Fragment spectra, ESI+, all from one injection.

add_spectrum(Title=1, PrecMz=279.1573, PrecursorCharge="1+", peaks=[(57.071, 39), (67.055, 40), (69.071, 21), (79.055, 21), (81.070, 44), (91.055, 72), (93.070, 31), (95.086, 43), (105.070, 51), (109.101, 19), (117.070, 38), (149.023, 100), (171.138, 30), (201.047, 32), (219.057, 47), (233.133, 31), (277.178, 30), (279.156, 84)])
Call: Low-mass fragments fit 109.101 C8H13+, 95.086 C7H11+, 93.070 C7H9+, 81.070 C6H9+, 79.055 C6H7+, 69.071 C5H9+, 67.055 C5H7+, 57.071 C4H9+. Observed at 2.7 min.

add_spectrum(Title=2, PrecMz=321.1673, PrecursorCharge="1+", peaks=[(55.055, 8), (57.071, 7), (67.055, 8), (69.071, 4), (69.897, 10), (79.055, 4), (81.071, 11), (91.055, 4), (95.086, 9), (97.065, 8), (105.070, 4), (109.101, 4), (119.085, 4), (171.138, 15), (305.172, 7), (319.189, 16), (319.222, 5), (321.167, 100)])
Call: Low-mass fragments fit 119.085 C9H11+, 109.101 C8H13+, 105.070 C8H9+, 97.065 C6H9O+, 95.086 C7H11+, 91.055 C7H7+, 81.071 C6H9+, 79.055 C6H7+, 69.071 C5H9+, 67.055 C5H7+, 57.071 C4H9+, 55.055 C4H7+. Possible markers: 91.055 (benzyl or tropylium). Observed at 2.7 min.

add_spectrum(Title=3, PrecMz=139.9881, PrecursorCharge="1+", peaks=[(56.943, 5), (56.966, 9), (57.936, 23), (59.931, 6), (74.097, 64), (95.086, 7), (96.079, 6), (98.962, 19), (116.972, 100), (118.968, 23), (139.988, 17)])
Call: Likely inorganic or metal-containing ion. Observed at 2.7 min.

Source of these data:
Instrument: Q Exactive
Sample: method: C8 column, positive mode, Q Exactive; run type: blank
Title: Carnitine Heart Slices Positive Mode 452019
